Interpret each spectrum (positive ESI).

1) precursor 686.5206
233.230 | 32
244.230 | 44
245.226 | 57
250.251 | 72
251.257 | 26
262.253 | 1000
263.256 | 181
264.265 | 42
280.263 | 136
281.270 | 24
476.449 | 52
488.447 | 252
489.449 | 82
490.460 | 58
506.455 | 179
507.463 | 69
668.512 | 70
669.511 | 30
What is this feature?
Tentatively the lipid HexCer 32:2;O3 (C38H71NO9, [M+H]+). (p = 0.62). Observed at 9.4 min.
Peak assignments: 668.512 = C38H70NO8+ (loss of H2O); 506.455 = C32H60NO3+; 490.460 = C32H60NO2+; 488.447 = C32H58NO2+; 476.449 = C31H58NO2+; 280.263 = C18H34NO+; 262.253 = C18H32N+; 245.226 = C18H29+

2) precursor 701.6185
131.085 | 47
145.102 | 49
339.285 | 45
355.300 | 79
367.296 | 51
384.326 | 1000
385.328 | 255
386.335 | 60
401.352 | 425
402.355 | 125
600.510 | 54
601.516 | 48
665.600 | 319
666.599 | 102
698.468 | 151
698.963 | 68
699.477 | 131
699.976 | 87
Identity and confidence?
Ion C44H81N2O4+, likely [M+H]+ of C44H80N2O4; structure open. A better scan would help confirm this. (p = 0.72). Observed at 9.6 min.
Chance of each structure for C44H80N2O4 [M+H]+: 0.10 CCCCCCC(O)CCCCCCCCCCC(=O)NCc1cccc(CNC(=O)CCCCCCCCCCC(O)CCCCCC)c1; 0.05 CCCCCCC(O)CCCCCCCCCCC(=O)NCc1ccc(CNC(=O)CCCCCCCCCCC(O)CCCCCC)cc1; 0.85 none of these
Peak assignments: 665.600 = C44H77N2O2+ (loss of 2 H2O); 401.352 = C26H45N2O+; 384.326 = C26H42NO+; 367.296 = C21H39N2O3+; 355.300 = C25H39O+; 145.102 = C11H13+

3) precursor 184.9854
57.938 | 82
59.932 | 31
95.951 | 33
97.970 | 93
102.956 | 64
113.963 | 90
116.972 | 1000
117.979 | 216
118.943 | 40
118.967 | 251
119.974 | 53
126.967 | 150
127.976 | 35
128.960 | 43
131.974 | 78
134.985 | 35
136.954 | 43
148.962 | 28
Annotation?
Reads as inorganic or metal-containing ion. (p = 0.80). Observed at 13.2 min.

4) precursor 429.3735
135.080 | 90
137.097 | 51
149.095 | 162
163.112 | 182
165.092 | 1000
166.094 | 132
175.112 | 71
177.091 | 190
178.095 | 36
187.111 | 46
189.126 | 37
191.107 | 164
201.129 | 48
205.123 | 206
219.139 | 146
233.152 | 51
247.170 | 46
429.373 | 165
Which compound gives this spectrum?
Ion C29H49O2+, likely [M+H]+ of C29H48O2; structure open. Likely class: Prenol lipids. (p = 0.72). Observed at 10.7 min.
Chance of each structure for C29H48O2 [M+H]+: 0.30 C=C(C)CCCC(C)CCCC(C)CCCC1(C)CCc2c(C)c(O)c(C)c(C)c2O1; 0.03 C=C(C)C(CCC(C)CCCC(C)C)CCC1(C)CCc2c(C)c(O)c(C)c(C)c2O1; 0.67 none of these
Peak assignments: 429.373 = C29H49O2+ (precursor); 247.170 = C16H23O2+; 219.139 = C14H19O2+; 205.123 = C13H17O2+; 201.129 = C14H17O+; 191.107 = C12H15O2+; 177.091 = C11H13O2+; 175.112 = C12H15O+; 165.092 = C10H13O2+; 163.112 = C11H15O+; 149.095 = C10H13O+; 137.097 = C9H13O+; 135.080 = C9H11O+

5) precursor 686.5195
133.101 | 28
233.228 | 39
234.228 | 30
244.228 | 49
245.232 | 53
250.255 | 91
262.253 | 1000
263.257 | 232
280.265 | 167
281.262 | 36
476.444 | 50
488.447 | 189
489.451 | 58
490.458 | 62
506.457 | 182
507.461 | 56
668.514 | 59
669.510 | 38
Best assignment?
Tentatively the lipid HexCer 32:2;O3 (C38H71NO9, [M+H]+). (p = 0.62). Observed at 9.4 min.
Peak assignments: 668.514 = C38H70NO8+ (loss of H2O); 506.457 = C32H60NO3+; 488.447 = C32H58NO2+; 280.265 = C18H34NO+; 262.253 = C18H32N+; 244.228 = C14H30NO2+

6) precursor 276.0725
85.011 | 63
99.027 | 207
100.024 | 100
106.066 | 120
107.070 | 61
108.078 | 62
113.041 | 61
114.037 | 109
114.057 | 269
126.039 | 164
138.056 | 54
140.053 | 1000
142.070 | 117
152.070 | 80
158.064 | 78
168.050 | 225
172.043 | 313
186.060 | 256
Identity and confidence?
Ion C11H18NO3S2+, likely [M+H]+ of C11H17NO3S2; structure open. Likely class: Carboxylic acids and derivatives. (p = 0.85). Observed at 3.5 min.
Peak assignments: 186.060 = C8H12NO2S+ (loss of C3H6OS); 172.043 = C7H10NO2S+; 168.050 = C5H14NOS2+; 158.064 = C7H12NOS+; 140.053 = C7H10NS+; 114.037 = C5H8NS+; 107.070 = C4H11O3+; 106.066 = C7H8N+; 99.027 = C5H7S+; 85.011 = C4H5S+

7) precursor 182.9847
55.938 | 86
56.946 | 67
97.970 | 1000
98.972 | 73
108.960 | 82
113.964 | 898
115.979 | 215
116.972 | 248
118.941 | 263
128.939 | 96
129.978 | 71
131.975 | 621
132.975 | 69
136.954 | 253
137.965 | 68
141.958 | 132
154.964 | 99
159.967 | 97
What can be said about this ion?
Reads as inorganic or metal-containing ion. (p = 0.80). Observed at 13.6 min.

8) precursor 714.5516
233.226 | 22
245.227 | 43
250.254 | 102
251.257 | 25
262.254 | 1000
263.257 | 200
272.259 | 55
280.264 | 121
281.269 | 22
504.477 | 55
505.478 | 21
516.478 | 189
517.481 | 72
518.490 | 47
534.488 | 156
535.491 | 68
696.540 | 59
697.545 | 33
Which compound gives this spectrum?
Tentatively the lipid HexCer 34:2;O3 (C40H75NO9, [M+H]+). (p = 0.53). Observed at 10.0 min.
Peak assignments: 696.540 = C40H74NO8+ (loss of H2O); 534.488 = C34H64NO3+; 516.478 = C34H62NO2+; 504.477 = C33H62NO2+; 280.264 = C18H34NO+; 272.259 = C16H34NO2+; 262.254 = C18H32N+; 250.254 = C17H32N+; 245.227 = C18H29+

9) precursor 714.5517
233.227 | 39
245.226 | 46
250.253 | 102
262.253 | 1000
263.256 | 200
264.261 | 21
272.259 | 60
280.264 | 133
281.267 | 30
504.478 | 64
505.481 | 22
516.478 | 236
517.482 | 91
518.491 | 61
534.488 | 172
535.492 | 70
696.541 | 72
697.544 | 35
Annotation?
Tentatively the lipid HexCer 34:2;O3 (C40H75NO9, [M+H]+). (p = 0.53). Observed at 10.0 min.
Peak assignments: 696.541 = C40H74NO8+ (loss of H2O); 534.488 = C34H64NO3+; 516.478 = C34H62NO2+; 504.478 = C33H62NO2+; 280.264 = C18H34NO+; 272.259 = C16H34NO2+; 262.253 = C18H32N+; 250.253 = C17H32N+; 245.226 = C18H29+

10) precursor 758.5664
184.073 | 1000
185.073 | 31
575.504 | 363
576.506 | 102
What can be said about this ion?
Likely the lipid PC 34:2 (C42H80NO8P, [M+H]+). A better scan would help confirm this. (p = 0.75). Observed at 7.4 min.
Peak assignments: 575.504 = C37H67O4+; 184.073 = C5H15NO4P+

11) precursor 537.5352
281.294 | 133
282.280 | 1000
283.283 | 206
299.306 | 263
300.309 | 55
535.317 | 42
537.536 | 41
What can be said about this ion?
[M+H]+ of C34H68N2O2; a weak lead is N-[2-(hexadecanoylamino)ethyl]hexadecanamide, CCCCCCCCCCCCCCCC(=O)NCCNC(=O)CCCCCCCCCCCCCCC or something close to it. Likely class: Fatty Acyls. (p = 0.68). Observed at 11.9 min.
Chance of each structure for C34H68N2O2 [M+H]+: 0.68 N-[2-(hexadecanoylamino)ethyl]hexadecanamide, CCCCCCCCCCCCCCCC(=O)NCCNC(=O)CCCCCCCCCCCCCCC; 0.32 none of these
Peak assignments: 537.536 = C34H69N2O2+ (precursor); 299.306 = C18H39N2O+; 282.280 = C18H36NO+; 281.294 = C18H37N2+

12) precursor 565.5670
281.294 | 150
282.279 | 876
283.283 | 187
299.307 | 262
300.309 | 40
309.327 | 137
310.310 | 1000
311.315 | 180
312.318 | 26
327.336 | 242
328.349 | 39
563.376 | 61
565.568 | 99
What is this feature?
[M+H]+ of C36H72N2O2; a weak lead is N-[2-(hexadecanoylamino)ethyl]octadecanamide, CCCCCCCCCCCCCCCCCC(=O)NCCNC(=O)CCCCCCCCCCCCCCC or something close to it. Likely class: Fatty Acyls. (p = 0.64). Observed at 13.1 min.
Chance of each structure for C36H72N2O2 [M+H]+: 0.64 N-[2-(hexadecanoylamino)ethyl]octadecanamide, CCCCCCCCCCCCCCCCCC(=O)NCCNC(=O)CCCCCCCCCCCCCCC; 0.36 none of these
Peak assignments: 565.568 = C36H73N2O2+ (precursor); 327.336 = C20H43N2O+; 310.310 = C20H40NO+; 309.327 = C20H41N2+; 299.307 = C18H39N2O+; 282.279 = C18H36NO+; 281.294 = C18H37N2+

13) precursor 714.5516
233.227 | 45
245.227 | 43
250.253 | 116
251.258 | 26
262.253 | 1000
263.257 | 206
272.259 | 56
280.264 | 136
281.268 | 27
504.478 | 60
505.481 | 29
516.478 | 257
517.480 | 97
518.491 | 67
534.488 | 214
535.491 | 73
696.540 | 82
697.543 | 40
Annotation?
Tentatively the lipid HexCer 34:2;O3 (C40H75NO9, [M+H]+). (p = 0.53). Observed at 10.0 min.
Peak assignments: 696.540 = C40H74NO8+ (loss of H2O); 534.488 = C34H64NO3+; 516.478 = C34H62NO2+; 504.478 = C33H62NO2+; 280.264 = C18H34NO+; 272.259 = C16H34NO2+; 262.253 = C18H32N+; 250.253 = C17H32N+; 245.227 = C18H29+; 233.227 = C17H29+

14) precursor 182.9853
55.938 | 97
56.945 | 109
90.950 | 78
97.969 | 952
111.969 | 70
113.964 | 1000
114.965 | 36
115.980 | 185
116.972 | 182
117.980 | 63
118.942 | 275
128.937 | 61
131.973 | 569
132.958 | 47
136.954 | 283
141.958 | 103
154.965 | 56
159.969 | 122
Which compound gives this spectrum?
Reads as inorganic or metal-containing ion. (p = 0.80). Observed at 13.4 min.

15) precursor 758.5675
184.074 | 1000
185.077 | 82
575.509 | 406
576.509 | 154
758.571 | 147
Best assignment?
Likely the lipid PC 34:2 (C42H80NO8P, [M+H]+). (p = 0.82). Observed at 7.4 min.
Peak assignments: 758.571 = C42H81NO8P+ (precursor); 576.509 = C37H68O4+•; 575.509 = C40H65NO+•; 184.074 = C5H15NO4P+

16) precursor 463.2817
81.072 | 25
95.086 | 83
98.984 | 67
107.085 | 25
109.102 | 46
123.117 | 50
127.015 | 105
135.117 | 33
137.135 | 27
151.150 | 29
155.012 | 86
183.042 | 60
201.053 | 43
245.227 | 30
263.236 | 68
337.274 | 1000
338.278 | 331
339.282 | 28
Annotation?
[M+H]+ of C23H43O7P; a weak lead is CCCCCC=CCC=CCCCCCCCC(=O)OCC(O)COP(=O)(O)OCC or something close to it. Likely class: Glycerophospholipids. (p = 0.53). Observed at 7.5 min.
Chance of each structure for C23H43O7P [M+H]+: 0.41 CCCCCC=CCC=CCCCCCCCC(=O)OCC(O)COP(=O)(O)OCC; 0.05 CCCCCC=CCC=CCCCCCCCC(=O)OC(CO)COP(=O)(O)OCC (in silico); 0.54 none of these
Peak assignments: 337.274 = C21H37O3+; 201.053 = C5H14O6P+; 183.042 = C5H12O5P+; 155.012 = C3H8O5P+; 127.015 = C2H8O4P+; 123.117 = C9H15+; 109.102 = C8H13+; 98.984 = H4O4P+; 95.086 = C7H11+

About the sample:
Source given for the study: food metagenome
Mass spectrometer: maXis
This injection: method: dilution 1x; material: garlic
Data set: GFOP - subsets - Qemistree
Keywords: food, global foodomics
